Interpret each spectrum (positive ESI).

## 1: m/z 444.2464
245.1334 80
244.1708 124 C16H22NO+
244.1332 999 C15H18NO2+
241.0864 118 C15H13O3+
230.1169 283 C14H16NO2+
229.1566 137
227.1062 155 C15H15O2+
219.1358 73 C9H19N2O4+
213.0911 137 C14H13O2+
201.1250 58 C9H17N2O3+
185.1675 61
173.1325 340 C13H17+
169.1360 74
147.1182 74 C11H15+
147.0816 621 C10H11O+
142.0900 96
130.0534 234
129.1093 74
102.0605 183
86.1019 85
84.0492 102
70.0710 152
Assignment: Best ion formula, uncertain: C19H34N5O7+. Another ion of the same compound would help confirm this. Elutes at 1.5 min.

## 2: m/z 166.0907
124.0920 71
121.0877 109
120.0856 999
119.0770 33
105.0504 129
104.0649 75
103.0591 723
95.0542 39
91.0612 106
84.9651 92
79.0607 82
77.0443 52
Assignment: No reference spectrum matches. Ranked ion formulas (unconfirmed): C6H16NO2S+ 0.45. Mass differences fit CH2O2 to 120.0856. Elutes at 1.5 min.

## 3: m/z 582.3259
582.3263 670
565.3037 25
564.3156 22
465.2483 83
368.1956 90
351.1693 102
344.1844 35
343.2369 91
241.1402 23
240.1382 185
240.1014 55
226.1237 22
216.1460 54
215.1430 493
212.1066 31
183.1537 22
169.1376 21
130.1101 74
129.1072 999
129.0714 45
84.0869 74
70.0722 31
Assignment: Likely formula C26H43N7O8 ([M+H]+, ion C26H44N7O8+). Elutes at 2.5 min.

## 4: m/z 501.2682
499.2006 251
441.2055 119 C18H29N6O7+ (loss of C3H8O)
435.2246 118
317.1473 211 C12H21N4O6+
300.1210 160 C12H18N3O6+
283.0972 313 C6H15N6O7+
242.0910 135
241.0837 333
228.1337 110 C10H18N3O3+
217.0853 147
203.1065 999 C13H15O2+
197.1317 206 C15H17+
195.0814 126 C14H11O+
187.1129 126 C13H15O+
185.1332 434 C14H17+
158.1441 110
157.1377 739
147.0816 117 C10H11O+
133.0675 111
130.0536 115
86.1032 197
70.0717 130
Assignment: Likely formula C21H36N6O8 ([M+H]+, ion C21H37N6O8+). This scan alone may not settle the call. Elutes at 1.4 min.
Possible structures for C21H36N6O8 [M+H]+ (probability): CC(C)CC(NC(=O)C(C)N)C(=O)NC(CC(N)=O)C(=O)N1CCCC1C(=O)NC(CO)C(=O)O (in silico): 6% | CCC(C)C(NC(=O)C(C)N)C(=O)NC(CC(N)=O)C(=O)N1CCCC1C(=O)NC(CO)C(=O)O (in silico): 4% | something else: 90%

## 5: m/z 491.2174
474.1500 96
473.1335 73
427.2202 75
409.2096 114
264.1322 148
263.0755 111
251.1429 70
245.0794 95
244.0985 85
230.1621 108
229.1572 999
229.1267 102 C12H21O2S+
217.0844 138
215.1392 90 C10H19N2O3+
203.1077 254 C13H15O2+
183.0562 95
182.0481 617 C5H12NO4S+
171.0812 191 C12H11O+
133.0641 75 C9H9O+
130.0902 85
86.1035 175
84.0502 97
Assignment: Likely formula C20H34N4O8S ([M+H]+, ion C20H35N4O8S+). This scan alone may not settle the call. Elutes at 1.5 min.

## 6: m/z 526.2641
526.2667 371 C22H36N7O8+ (precursor)
524.2112 95
523.2518 124
523.2063 136
508.2525 179 C22H34N7O7+ (loss of H2O)
437.2159 203 C19H29N6O6+ (loss of C3H7NO2)
436.2128 91
419.2084 88 C19H27N6O5+
342.2204 82
341.2197 652
298.1202 179
244.1688 298 C16H22NO+
244.1317 341
228.1179 216
227.1168 999
209.1067 140 C14H13N2+
201.1251 96 C9H17N2O3+
187.0755 76 C12H11O2+
157.1376 116
147.0804 200 C10H11O+
110.0770 876
86.1025 320
Assignment: Tentatively CC(C)CC(NC(=O)CNC(=O)C(N)CCC(=O)O)C(=O)NC(Cc1cnc[nH]1)C(=O)NC(C)C(=O)O or a related isomer (C22H35N7O8, [M+H]+). Class: Polypeptides. This scan alone may not settle the call. Elutes at 1.4 min.
Possible structures for C22H35N7O8 [M+H]+ (probability): CC(C)CC(NC(=O)CNC(=O)C(N)CCC(=O)O)C(=O)NC(Cc1cnc[nH]1)C(=O)NC(C)C(=O)O: 22% | CCC(C)C(NC(=O)CNC(=O)C(N)CCC(=O)O)C(=O)NC(Cc1cnc[nH]1)C(=O)NC(C)C(=O)O (in silico): 3% | something else: 75%

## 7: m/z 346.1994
229.1220 52
217.1585 79
211.1117 44
202.1299 97
201.1274 999 C14H17O+
184.1200 103
183.1169 934 C14H15+
173.1336 23
157.1076 33
156.1066 294
155.1224 69
138.0961 185
130.0906 23
129.1074 30
118.0916 118
110.0766 34
103.0638 32
102.0604 312
86.1020 43
84.0864 29
84.0506 202
72.0872 241
Assignment: Best ion formula, uncertain: C15H28N3O6+. This spectrum alone may not be enough to confirm it. Elutes at 2.3 min.
Possible structures for C15H27N3O6 [M+H]+ (probability): Leu-Val-Asp, CC(C)CC(N)C(=O)NC(C(=O)NC(CC(=O)O)C(=O)O)C(C)C: 24% | Ile-Val-Asp, CCC(C)C(N)C(=O)NC(C(=O)NC(CC(=O)O)C(=O)O)C(C)C: 6% | something else: 70%

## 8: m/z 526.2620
526.2623 363
524.2556 91
523.2507 144
508.2525 211 C22H34N7O7+ (loss of H2O)
437.2159 160 C19H29N6O6+ (loss of C3H7NO2)
419.2050 59 C19H27N6O5+
409.2221 82 C18H29N6O5+
391.2119 75
341.2219 246
340.1995 51
244.1692 194 C16H22NO+
244.1319 159
228.1211 123
227.1173 999 C14H15N2O+
217.1232 93 C14H17O2+
209.1077 174 C14H13N2+
187.0746 108
156.0823 58 C11H10N+
147.0809 69 C10H11O+
111.0791 62
110.0763 738
86.1024 154
Assignment: Tentatively CC(C)CC(NC(=O)CNC(=O)C(N)CCC(=O)O)C(=O)NC(Cc1cnc[nH]1)C(=O)NC(C)C(=O)O or a related isomer (C22H35N7O8, [M+H]+). Class: Polypeptides. This scan alone may not settle the call. Elutes at 2.2 min.
Possible structures for C22H35N7O8 [M+H]+ (probability): CC(C)CC(NC(=O)CNC(=O)C(N)CCC(=O)O)C(=O)NC(Cc1cnc[nH]1)C(=O)NC(C)C(=O)O: 22% | CCC(C)C(NC(=O)CNC(=O)C(N)CCC(=O)O)C(=O)NC(Cc1cnc[nH]1)C(=O)NC(C)C(=O)O (in silico): 3% | something else: 75%

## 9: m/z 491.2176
263.0735 198
258.1131 71
246.0455 110
245.0809 65
230.1624 141
229.1582 999 C16H21O+
227.0771 64
217.0896 144 C10H17O3S+
215.1419 78
203.1076 147 C13H15O2+
199.0750 206
188.0734 72 C8H14NO2S+
183.1176 69 C14H15+
183.0526 123
182.0480 722 C5H12NO4S+
171.0810 216 C12H11O+
166.0888 67 C6H16NO2S+
130.0565 74
102.0620 110
101.0283 83
86.1017 151
70.0731 86
Assignment: Likely formula C20H34N4O8S ([M+H]+, ion C20H35N4O8S+). This scan alone may not settle the call. Elutes at 2.0 min.

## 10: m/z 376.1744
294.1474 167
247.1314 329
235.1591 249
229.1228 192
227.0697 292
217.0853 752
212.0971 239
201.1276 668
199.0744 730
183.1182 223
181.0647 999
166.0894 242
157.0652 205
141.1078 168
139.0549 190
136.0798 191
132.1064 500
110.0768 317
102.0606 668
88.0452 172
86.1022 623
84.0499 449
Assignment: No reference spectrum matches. Formula: undetermined. Mass differences fit C5H7NO3 to 247.1314. Elutes at 2.3 min.

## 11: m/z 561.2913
411.2281 144
358.1672 177 C20H24NO5+
357.1808 144
344.1538 271
343.1656 896
326.1388 264
316.1551 142
245.0816 377
244.0973 463 C14H14NO3+
243.1391 125
219.1388 234 C14H19O2+
217.0870 136
216.1039 190 C13H14NO2+
215.1428 266 C15H19O+
215.1088 246
214.1236 999 C14H16NO+
197.0975 204
186.1288 146 C13H16N+
183.1541 144
169.1025 152 C13H13+
86.1028 163
72.0877 152
Assignment: Likely formula C23H40N6O10 ([M+H]+, ion C23H41N6O10+). This scan alone may not settle the call. Elutes at 2.6 min.

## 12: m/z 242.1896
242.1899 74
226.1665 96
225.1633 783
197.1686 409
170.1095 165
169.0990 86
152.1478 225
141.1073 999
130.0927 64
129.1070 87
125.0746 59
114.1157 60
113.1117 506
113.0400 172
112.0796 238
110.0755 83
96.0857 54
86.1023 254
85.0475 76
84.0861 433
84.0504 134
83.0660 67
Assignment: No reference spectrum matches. Formula: undetermined. Mass differences fit NH3 to 225.1633, CH3NO to 197.1686. Elutes at 1.4 min.

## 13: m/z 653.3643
653.3646 999 C29H49N8O9+ (precursor)
565.3199 69
564.3172 212 C26H42N7O7+ (loss of C3H7NO2)
536.3225 108 C25H42N7O6+
466.2524 35
465.2480 135
414.2753 87
368.1965 99
351.1696 81
325.2282 48
287.1819 71
286.1805 465
244.1337 98 C15H18NO2+
240.1388 127 C16H18NO+
240.1034 45
198.1355 31
197.1328 237 C15H17+
189.1283 44 C13H17O+
169.1384 197
130.1104 64
129.1074 832
84.0868 66
Assignment: Likely formula C29H48N8O9 ([M+H]+, ion C29H49N8O9+). Class: Polypeptides. Elutes at 2.6 min.
Possible structures for C29H48N8O9 [M+H]+ (probability): CC(NC(=O)C(NC(=O)C1CCCN1C(=O)C(CCCCN)NC(=O)C(CCC(N)=O)NC(=O)C1CCC(=O)N1)C(C)C)C(=O)O (in silico): 14% | something else: 86%

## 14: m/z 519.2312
372.1808 67
354.1700 51
277.1067 146
260.0984 89
259.0951 712
243.1383 267 C16H19O2+
242.0876 47
241.0848 347
225.1272 159 C16H17O+
216.1446 103
215.1425 999 C15H19O+
213.0898 53
198.1330 54
197.1320 413 C15H17+
195.0794 47
188.0743 108
148.0645 218
130.0540 168
129.0709 61 C10H9+
102.0600 246
86.1021 202
84.0502 136
Assignment: Likely formula C21H34N4O11 ([M+H]+, ion C21H35N4O11+). Class: Polypeptides. This scan alone may not settle the call. Elutes at 2.2 min.
Possible structures for C21H34N4O11 [M+H]+ (probability): CC(C)CC(NC(=O)C(N)CCC(=O)O)C(=O)NC(CCC(=O)O)C(=O)NC(CCC(=O)O)C(=O)O (in silico): 13% | something else: 87%

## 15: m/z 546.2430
344.1490 31
332.1504 26
331.1648 42
316.1900 48
302.1743 31
246.0840 37
245.0807 339
244.1324 28
230.1178 169 C14H16NO2+
227.0707 116 C14H11O3+
217.0860 142 C13H13O3+
216.1469 27
215.1435 220 C15H19O+
204.1100 93
203.1071 999 C13H15O2+
199.0758 76 C13H11O2+
195.0804 26
185.0967 27
181.0651 35
119.0865 39
72.0875 32
70.0719 80
Assignment: Likely formula C22H35N5O11 ([M+H]+, ion C22H36N5O11+). Elutes at 2.5 min.
Possible structures for C22H35N5O11 [M+H]+ (probability): CC(C)C(NC(=O)C(CCC(=O)O)NC(=O)C(N)CC(=O)O)C(=O)N1CCCC1C(=O)NC(CO)C(=O)O (in silico): 13% | CC(C)C(NC(=O)C(CC(=O)O)NC(=O)C(N)CCC(=O)O)C(=O)N1CCCC1C(=O)NC(CO)C(=O)O (in silico): 4% | something else: 83%

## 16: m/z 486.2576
486.2588 52 C21H36N5O8+ (precursor)
355.1652 30
246.1199 144
245.1171 999 C15H17O3+
242.1533 88 C16H20NO+
227.1138 29
225.1276 68 C16H17O+
214.1571 30
209.0989 33
208.1014 81
197.1317 30
181.1013 32
148.0650 40
147.1169 41 C11H15+
132.1261 22
131.1228 247
129.1067 32
110.0768 27
102.0614 22
86.1022 178
84.0499 26
70.0714 72
Assignment: Best ion formula, uncertain: C21H36N5O8+. Elutes at 2.4 min.

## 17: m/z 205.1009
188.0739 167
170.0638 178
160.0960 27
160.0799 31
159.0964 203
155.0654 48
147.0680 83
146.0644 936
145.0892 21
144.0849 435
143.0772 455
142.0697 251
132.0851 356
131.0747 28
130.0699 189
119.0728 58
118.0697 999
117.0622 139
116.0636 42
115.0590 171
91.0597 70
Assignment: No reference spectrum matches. Ranked ion formulas (unconfirmed): C8H17N2O2S+ 0.89. Top candidate: [M+H]+ of C8H16N2O2S. Assuming C8H17N2O2S+: fragment formulas: 188.0739 C8H14NO2S+, 170.0638 C8H12NOS+, 159.0964 C7H15N2S+, 155.0654 C7H11N2S+, 146.0644 C6H12NOS+, 144.0849 C7H14NS+, 142.0697 C7H12NS+, 132.0851 C6H14NS+, 130.0699 C6H12NS+, 118.0697 C5H12NS+, 115.0590 C6H11S+. Mass differences fit NH3 to 188.0739, H2O + NH3 to 170.0638, CH2O2 to 159.0964, C2H5NO2 to 130.0699. Elutes at 1.7 min.

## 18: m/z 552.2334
366.1703 55
350.1391 26
245.1176 32
244.1337 43 C15H18NO2+
204.1102 104
203.1075 999 C13H15O2+
187.0762 72 C12H11O2+
185.0966 23
159.0817 115 C11H11O+
137.0843 73
136.0810 792
110.0769 24
70.0722 72
Assignment: Likely formula C24H33N5O10 ([M+H]+, ion C24H34N5O10+). Class: Polypeptides. This scan alone may not settle the call. Elutes at 2.6 min.
Possible structures for C24H33N5O10 [M+H]+ (probability): CC(NC(=O)C(N)CC(=O)O)C(=O)NC(Cc1ccc(O)cc1)C(=O)N1CCCC1C(=O)NC(CO)C(=O)O: 44% | something else: 56%

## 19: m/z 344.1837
344.1867 93
247.1327 74
245.1154 59 C10H17N2O5+ (loss of C5H9NO)
230.1237 102
229.1222 521
227.1070 308
211.1114 55
201.1265 408 C14H17O+
200.1145 46
199.1117 999 C14H15O+
184.1178 87
183.1168 851 C14H15+
156.1064 121
155.1241 44
138.0957 117
129.1070 73
118.0914 262
102.0598 264
86.1018 58
84.0499 178
72.0867 196
70.0716 656
Assignment: Best ion formula, uncertain: C15H26N3O6+. This spectrum alone may not be enough to confirm it. Elutes at 1.9 min.
Possible structures for C15H25N3O6 [M+H]+ (probability): Val-Glu-Pro, CC(C)C(N)C(=O)NC(CCC(=O)O)C(=O)N1CCCC1C(=O)O: 34% | Glu-Val-Pro, CC(C)C(NC(=O)C(N)CCC(=O)O)C(=O)N1CCCC1C(=O)O: 4% | something else: 62%

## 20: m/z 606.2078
459.1549 204
395.1577 140
389.1204 161
388.1177 896
360.1222 159
346.1265 299
324.1210 359
260.0789 155
259.0775 999
245.0807 467
243.1359 180
231.1004 354
227.0673 139 C9H11N2O5+
219.0995 119
217.0851 335 C13H13O3+
203.1074 287 C13H15O2+
201.1249 146 C9H17N2O3+
195.0799 455
183.0793 130
167.0865 446
148.0651 380
102.0608 138
Assignment: Likely formula C23H35N5O12S ([M+H]+, ion C23H36N5O12S+). This scan alone may not settle the call. Elutes at 1.9 min.
Possible structures for C23H35N5O12S [M+H]+ (probability): CC(NC(=O)C(CCC(=O)O)NC(=O)C(CCS(C)=O)NC(=O)C1CCC(=O)N1)C(=O)NC(CCC(=O)O)C(=O)O (in silico): 15% | something else: 85%

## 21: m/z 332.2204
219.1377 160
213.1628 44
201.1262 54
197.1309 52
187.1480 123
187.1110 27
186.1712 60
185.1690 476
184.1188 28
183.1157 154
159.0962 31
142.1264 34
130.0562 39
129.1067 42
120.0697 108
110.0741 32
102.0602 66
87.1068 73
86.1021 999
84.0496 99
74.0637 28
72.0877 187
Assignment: Best ion formula, uncertain: C15H30N3O5+. Much of the strong signal is not assigned to this ion. Elutes at 2.3 min.

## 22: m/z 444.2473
245.1365 103
244.1328 999 C15H18NO2+
231.1215 59
230.1174 511 C14H16NO2+
227.1066 129 C15H15O2+
213.0908 119 C14H13O2+
201.1275 41 C14H17O+
197.1330 43 C15H17+
185.1689 67
173.1330 256 C13H17+
169.1385 57
159.0960 23
148.0852 30
147.0811 506 C10H11O+
133.0655 59 C9H9O+
130.0544 181
129.1071 25
116.0755 28
102.0609 57
86.1025 114
84.0507 39
70.0720 163
Assignment: Likely formula C19H33N5O7 ([M+H]+, ion C19H34N5O7+). This scan alone may not settle the call. Elutes at 2.4 min.
Possible structures for C19H33N5O7 [M+H]+ (probability): CCC(C)C(NC(=O)C(N)CO)C(=O)N1CCCC1C(=O)NC(CCC(N)=O)C(=O)O (in silico): 10% | CC(C)CC(NC(=O)C(N)CO)C(=O)N1CCCC1C(=O)NC(CCC(N)=O)C(=O)O (in silico): 5% | something else: 85%

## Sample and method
Organism or sample type: Staphylococcus aureus
MS platform: maXis
Preparation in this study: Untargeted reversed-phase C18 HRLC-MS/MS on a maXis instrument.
Medium: RPMI
Method: RP-C18 untargeted LC-MS/MS, maXis
Title: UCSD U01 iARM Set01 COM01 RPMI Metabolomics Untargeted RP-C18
Tags: UCSD U01
